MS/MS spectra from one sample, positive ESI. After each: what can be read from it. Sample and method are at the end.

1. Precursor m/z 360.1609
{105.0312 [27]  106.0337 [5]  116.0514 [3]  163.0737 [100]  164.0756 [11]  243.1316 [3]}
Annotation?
Ion C16H26NO8+, likely [M+NH4]+ of C16H22O8; structure open. A better scan would help confirm this. Confidence 0.73. tR 2.3 min.
Peak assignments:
- 163.0737 C10H11O2+
- 105.0312 C7H5O+

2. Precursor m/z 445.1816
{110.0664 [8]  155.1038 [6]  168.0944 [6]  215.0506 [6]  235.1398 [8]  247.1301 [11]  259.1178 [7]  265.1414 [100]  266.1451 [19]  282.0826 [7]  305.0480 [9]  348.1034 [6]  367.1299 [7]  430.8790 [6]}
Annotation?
Tentative composition C22H30NaO8+. A better scan would help confirm this. Confidence 0.69. tR 2.4 min.
Peak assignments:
- 259.1178 C12H19O6+
- 215.0506 C7H12NaO6+
- 155.1038 C7H16NaO2+

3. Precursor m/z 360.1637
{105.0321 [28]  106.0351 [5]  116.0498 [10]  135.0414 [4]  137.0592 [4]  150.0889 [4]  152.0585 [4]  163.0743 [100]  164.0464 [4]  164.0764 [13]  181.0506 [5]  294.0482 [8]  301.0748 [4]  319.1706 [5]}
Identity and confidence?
Tentative composition C16H26NO8+. A better scan would help confirm this. Confidence 0.71. tR 2.8 min.
Peak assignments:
- 163.0743 C10H11O2+
- 150.0889 C9H12NO+
- 105.0321 C7H5O+

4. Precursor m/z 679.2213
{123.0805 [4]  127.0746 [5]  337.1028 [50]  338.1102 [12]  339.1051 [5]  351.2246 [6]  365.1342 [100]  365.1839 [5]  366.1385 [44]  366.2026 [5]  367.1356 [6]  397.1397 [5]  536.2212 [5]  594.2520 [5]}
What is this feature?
Tentative composition C30H40NaO16+. This ion alone may not settle the call. Confidence 0.58. tR 3.3 min.
Peak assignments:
- 351.2246 C22H32NaO2+
- 127.0746 C7H11O2+
- 123.0805 C8H11O+

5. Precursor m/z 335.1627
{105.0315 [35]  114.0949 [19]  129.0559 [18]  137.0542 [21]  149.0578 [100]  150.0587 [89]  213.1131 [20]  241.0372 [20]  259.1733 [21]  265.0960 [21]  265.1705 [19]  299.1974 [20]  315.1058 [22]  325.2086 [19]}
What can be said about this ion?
Tentative composition C20H24NaO3+. This ion alone may not settle the call. Much of the strong signal is not assigned to this ion. tR 3.7 min.

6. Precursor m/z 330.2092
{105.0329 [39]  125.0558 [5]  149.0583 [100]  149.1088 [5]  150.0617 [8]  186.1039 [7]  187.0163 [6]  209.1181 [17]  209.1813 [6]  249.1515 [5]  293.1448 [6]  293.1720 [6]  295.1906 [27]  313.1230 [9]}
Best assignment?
Tentative composition C20H28NO3+. Confidence 0.58. tR 3.8 min.
Peak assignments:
- 149.0583 C9H9O2+
- 105.0329 C7H5O+

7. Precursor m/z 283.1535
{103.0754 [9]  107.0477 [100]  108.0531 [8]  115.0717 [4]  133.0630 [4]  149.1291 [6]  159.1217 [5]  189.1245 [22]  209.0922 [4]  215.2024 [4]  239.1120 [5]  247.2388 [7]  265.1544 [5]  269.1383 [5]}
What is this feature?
Tentative composition C15H23O5+. Confidence 0.60. tR 4.3 min.
Peak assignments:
- 269.1383 C14H21O5+ (CH2 lost)
- 189.1245 C13H17O+ (C2H6O4 lost)
- 107.0477 C7H7O+
- 103.0754 C5H11O2+

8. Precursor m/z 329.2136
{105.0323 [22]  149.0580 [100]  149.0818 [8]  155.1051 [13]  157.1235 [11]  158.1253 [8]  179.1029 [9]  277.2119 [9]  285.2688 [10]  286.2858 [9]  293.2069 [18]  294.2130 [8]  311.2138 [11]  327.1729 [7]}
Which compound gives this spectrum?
Tentative composition C21H29O3+. A better scan would help confirm this. Confidence 0.63. tR 4.4 min.
Peak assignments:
- 155.1051 C9H15O2+
- 149.0580 C9H9O2+
- 105.0323 C7H5O+

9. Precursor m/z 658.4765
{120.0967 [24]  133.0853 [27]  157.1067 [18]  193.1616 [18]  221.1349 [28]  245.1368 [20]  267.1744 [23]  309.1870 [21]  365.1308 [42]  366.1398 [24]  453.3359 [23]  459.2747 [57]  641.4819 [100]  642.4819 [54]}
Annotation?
Tentative composition C32H68NO12+. The call may need more than this one scan. tR 6.6 min.

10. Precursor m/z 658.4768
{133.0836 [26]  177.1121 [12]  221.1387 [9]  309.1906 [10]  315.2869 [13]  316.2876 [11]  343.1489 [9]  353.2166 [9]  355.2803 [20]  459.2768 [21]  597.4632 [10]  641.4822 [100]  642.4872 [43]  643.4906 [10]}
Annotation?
Tentative composition C32H68NO12+. The call may need more than this one scan. tR 6.7 min.

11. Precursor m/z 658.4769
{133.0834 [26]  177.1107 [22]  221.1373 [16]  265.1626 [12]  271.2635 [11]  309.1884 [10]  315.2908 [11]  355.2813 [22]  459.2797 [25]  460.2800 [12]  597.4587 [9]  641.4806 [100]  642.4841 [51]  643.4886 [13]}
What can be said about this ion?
Tentative composition C32H68NO12+. The call may need more than this one scan. tR 6.7 min.

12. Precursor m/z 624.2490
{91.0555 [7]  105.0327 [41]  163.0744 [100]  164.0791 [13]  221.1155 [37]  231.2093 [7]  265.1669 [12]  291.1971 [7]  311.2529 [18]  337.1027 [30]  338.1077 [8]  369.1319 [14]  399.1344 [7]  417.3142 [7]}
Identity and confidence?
Tentative composition C26H42NO16+. Confidence 0.61. tR 6.9 min.
Peak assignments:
- 337.1027 C20H17O5+
- 311.2529 C19H35O3+
- 231.2093 C17H27+
- 221.1155 C13H17O3+
- 163.0744 C10H11O2+
- 105.0327 C7H5O+
- 91.0555 C7H7+

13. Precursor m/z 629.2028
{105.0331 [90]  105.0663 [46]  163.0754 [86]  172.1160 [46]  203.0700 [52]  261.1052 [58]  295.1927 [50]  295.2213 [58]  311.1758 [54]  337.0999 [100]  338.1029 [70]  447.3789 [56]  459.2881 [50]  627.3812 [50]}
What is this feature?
Tentative composition C26H38NaO16+. This ion alone may not settle the call. Confidence 0.75. tR 6.9 min.
Peak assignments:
- 295.2213 C16H32NaO3+
- 261.1052 C13H18NaO4+
- 203.0700 C12H11O3+
- 163.0754 C10H11O2+
- 105.0331 C7H5O+

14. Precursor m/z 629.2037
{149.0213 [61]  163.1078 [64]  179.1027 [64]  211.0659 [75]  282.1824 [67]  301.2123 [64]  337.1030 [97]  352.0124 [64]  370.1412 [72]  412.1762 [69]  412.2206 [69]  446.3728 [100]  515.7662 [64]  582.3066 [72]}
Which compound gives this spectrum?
Tentative composition C26H38NaO16+. This ion alone may not settle the call. tR 6.9 min.

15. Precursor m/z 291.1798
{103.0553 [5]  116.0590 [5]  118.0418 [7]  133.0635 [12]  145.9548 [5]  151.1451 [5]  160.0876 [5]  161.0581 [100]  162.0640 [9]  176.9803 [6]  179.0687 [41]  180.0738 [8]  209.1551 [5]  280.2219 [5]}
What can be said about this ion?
Tentative composition C15H23N4O2+. Confidence 0.55. tR 7.2 min.
Structure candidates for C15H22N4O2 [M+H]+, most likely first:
- COc1ccc(C=CC(=O)NCCCCNC(=N)N)cc1 (in silico), p=16%
- other, p=84%
Peak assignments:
- 161.0581 C10H9O2+
- 133.0635 C9H9O+
- 103.0553 C8H7+

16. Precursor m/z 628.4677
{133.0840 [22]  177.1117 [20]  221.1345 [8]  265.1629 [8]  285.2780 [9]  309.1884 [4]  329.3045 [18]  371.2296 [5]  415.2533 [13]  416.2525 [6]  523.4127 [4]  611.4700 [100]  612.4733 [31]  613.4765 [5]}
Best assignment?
Tentative composition C34H66N3O5S+. Confidence 0.50. tR 7.3 min.
Structure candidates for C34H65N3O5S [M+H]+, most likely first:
- Squalamine, CC(C)C(CCC(C)C1CCC2C3C(O)CC4CC(NCCCNCCCCN)CCC4(C)C3CCC12C)OS(=O)(=O)O, p=36%
- other, p=64%
Peak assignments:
- 416.2525 C20H38N3O4S+
- 415.2533 C22H39O5S+
- 329.3045 C20H41O3+
- 285.2780 C18H37O2+
- 265.1629 C16H25OS+

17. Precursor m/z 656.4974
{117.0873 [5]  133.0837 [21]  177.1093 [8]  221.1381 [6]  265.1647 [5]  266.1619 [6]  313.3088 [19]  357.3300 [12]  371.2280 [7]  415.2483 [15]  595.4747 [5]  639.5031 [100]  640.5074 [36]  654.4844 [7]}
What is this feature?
Tentative composition C33H70NO11+. The call may need more than this one scan. tR 7.9 min.

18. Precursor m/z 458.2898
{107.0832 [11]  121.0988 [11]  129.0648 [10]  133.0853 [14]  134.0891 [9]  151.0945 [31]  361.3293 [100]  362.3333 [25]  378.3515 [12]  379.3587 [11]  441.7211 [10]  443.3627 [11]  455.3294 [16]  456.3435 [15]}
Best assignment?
Tentative composition C25H41NNaO5+. This ion alone may not settle the call. Much of the strong signal is not assigned to this ion. tR 8.0 min.

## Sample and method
Species: Homo sapiens
Instrument: maXis
Material: skin swab
Project: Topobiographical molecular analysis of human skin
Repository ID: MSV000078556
